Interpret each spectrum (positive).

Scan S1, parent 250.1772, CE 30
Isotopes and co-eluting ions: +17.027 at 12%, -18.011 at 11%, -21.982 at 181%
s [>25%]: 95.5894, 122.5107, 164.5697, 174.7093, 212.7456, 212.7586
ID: Ion formula C13H25NNaO2+; adduct and structure open. This ion alone may not settle the call. Much of the strong signal is not assigned to this ion. Observed at 1617 s.

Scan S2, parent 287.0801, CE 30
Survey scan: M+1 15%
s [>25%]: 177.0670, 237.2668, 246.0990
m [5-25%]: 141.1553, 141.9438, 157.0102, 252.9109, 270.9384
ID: Tentatively CCC1(COP(C)(=O)OC)COP(C)(=O)OC1 (C9H20O6P2, [M+H]+). Much of the strong signal is not assigned to this ion. Observed at 1617 s.

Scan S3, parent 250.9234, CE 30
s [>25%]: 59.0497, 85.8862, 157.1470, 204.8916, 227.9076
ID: Reads as inorganic or metal-containing ion. The spectrum may be mixed. Observed at 1619 s.

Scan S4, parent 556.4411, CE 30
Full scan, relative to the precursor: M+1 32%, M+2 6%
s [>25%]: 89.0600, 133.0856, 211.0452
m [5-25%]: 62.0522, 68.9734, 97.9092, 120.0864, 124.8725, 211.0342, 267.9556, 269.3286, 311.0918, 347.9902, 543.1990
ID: Ion formula probably C28H62NO9+. Observed at 1620 s.
Peaks:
- 89.0600 C4H9O2+
- 133.0856 C6H13O3+
- 211.0452 C6H11O8+
Candidates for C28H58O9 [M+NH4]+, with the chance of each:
- Octaethylene glycol monododecyl ether, CCCCCCCCCCCCOCCOCCOCCOCCOCCOCCOCCOCCO 0.45
- none of these 0.55

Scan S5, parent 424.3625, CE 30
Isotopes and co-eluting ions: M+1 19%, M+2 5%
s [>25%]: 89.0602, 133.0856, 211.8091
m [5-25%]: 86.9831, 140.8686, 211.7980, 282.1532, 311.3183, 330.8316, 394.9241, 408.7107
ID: Ion formula probably C22H50NO6+. Much of the strong signal is not assigned to this ion. Observed at 1620 s.

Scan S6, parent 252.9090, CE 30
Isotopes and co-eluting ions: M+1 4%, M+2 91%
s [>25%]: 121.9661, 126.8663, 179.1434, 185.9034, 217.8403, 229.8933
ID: Reads as inorganic or metal-containing ion. Observed at 1621 s.

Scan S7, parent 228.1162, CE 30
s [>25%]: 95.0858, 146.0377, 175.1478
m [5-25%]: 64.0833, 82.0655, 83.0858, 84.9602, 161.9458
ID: Fragments with one fitting formula: 95.0858 C7H11+, 83.0858 C6H11+, 82.0655 C5H8N+. The spectrum may be mixed. Observed at 1621 s.

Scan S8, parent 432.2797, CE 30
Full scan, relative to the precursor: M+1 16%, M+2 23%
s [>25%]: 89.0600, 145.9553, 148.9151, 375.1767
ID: Ion formula probably C18H42NO10+. This scan alone may not settle the call. Much of the strong signal is not assigned to this ion. Observed at 1622 s.

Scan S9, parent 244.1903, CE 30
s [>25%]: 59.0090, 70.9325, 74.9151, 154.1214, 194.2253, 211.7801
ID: Ion formula probably C13H26NO3+. Much of the strong signal is not assigned to this ion. The spectrum may be mixed. Observed at 1622 s.

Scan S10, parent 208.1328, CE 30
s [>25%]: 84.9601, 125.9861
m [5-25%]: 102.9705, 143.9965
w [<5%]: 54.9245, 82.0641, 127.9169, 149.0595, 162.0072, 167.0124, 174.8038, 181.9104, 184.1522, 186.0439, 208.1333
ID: Ion formula probably C12H18NO2+. Much of the strong signal is not assigned to this ion. The spectrum may be mixed. Observed at 1624 s.

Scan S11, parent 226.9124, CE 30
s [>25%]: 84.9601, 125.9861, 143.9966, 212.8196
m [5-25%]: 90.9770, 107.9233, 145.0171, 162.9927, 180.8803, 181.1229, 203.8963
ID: Reads as inorganic or metal-containing ion. The spectrum may be mixed. Observed at 1625 s.

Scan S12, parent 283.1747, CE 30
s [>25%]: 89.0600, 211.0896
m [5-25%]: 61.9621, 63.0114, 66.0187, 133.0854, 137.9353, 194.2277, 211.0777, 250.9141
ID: Ion formula probably C12H27O7+. Much of the strong signal is not assigned to this ion. The spectrum may be mixed. Observed at 1625 s.

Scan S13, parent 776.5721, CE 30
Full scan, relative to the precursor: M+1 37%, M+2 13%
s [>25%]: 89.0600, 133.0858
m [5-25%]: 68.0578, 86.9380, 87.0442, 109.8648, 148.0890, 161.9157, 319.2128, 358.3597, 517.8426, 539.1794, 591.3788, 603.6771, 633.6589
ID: Ion formula probably C38H82NO14+. This spectrum alone may not be enough to confirm it. Observed at 1626 s.
Peaks:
- 87.0442 C4H7O2+
- 89.0600 C4H9O2+
- 133.0858 C6H13O3+
- 148.0890 C10H12O+•
- 319.2128 C16H31O6+
- 358.3597 C26H46+•
Candidates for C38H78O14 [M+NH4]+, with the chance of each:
- CCCCCCCCCCCCOCCOCCOCCOCCOCCOCCOCCOCCOCCOCCOCCOCCOCCO 0.23
- none of these 0.77

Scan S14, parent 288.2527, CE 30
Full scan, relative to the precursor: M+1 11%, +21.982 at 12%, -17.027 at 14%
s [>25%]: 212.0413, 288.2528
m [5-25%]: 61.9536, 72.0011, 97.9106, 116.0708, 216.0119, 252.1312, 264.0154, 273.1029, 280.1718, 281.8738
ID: Ion formula probably C16H34NO3+. Much of the strong signal is not assigned to this ion. Observed at 1626 s.

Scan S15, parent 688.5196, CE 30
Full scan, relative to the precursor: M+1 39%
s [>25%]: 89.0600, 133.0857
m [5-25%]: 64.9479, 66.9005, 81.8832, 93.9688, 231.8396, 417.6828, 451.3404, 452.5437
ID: Ion formula probably C34H74NO12+. Observed at 1629 s.
Peaks:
- 89.0600 C4H9O2+
- 133.0857 C6H13O3+
Candidates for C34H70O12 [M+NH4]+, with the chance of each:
- CCCCCCCCCCCCOCCOCCOCCOCCOCCOCCOCCOCCOCCOCCOCCO 0.22
- CCCCCCCOCCOCCOCCOCCOCCOCCOCCOCCOCCOCCOCCOCCCCC 0.05
- CCCCCCOCCOCCOCCOCCOCCOCCOCCOCCOCCOCCOCCOCCCCCC 0.04
- CCCCCCCCCOCCOCCOCCOCCOCCOCCOCCOCCOCCOCCOCCOCCC 0.04
- CCCCCCCCOCCOCCOCCOCCOCCOCCOCCOCCOCCOCCOCCOCCCC 0.03
- none of these 0.62

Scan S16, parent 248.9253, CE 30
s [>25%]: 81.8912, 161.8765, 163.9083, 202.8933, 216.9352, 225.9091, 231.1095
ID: Reads as inorganic or metal-containing ion. Observed at 1629 s.

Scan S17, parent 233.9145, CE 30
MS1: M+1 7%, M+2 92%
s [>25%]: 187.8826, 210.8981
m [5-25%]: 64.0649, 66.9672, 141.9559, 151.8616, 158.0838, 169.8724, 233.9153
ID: Reads as inorganic or metal-containing ion. Observed at 1630 s.

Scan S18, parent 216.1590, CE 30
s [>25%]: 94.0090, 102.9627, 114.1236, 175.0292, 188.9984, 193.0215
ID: Ion formula probably C11H22NO3+. Much of the strong signal is not assigned to this ion. The spectrum may be mixed. Observed at 1630 s.

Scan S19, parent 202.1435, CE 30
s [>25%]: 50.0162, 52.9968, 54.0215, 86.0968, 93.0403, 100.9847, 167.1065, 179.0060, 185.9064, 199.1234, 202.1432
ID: Ion formula probably C10H20NO3+. Much of the strong signal is not assigned to this ion. The spectrum may be mixed. Observed at 1631 s.

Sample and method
Mass spectrometer: Thermo Q Exactive HF-X Orbitrap
Run type: pooled QC
Method: reversed phase C30, polarity switching
This injection: chromatography: Reversed phase; Thermo Accucore C30 (150 x 2.1 mm, 2.6 µm); sec fraction: QC Pool; material: Blood (plasma); sample source: Plasma VLDL Fraction
Study: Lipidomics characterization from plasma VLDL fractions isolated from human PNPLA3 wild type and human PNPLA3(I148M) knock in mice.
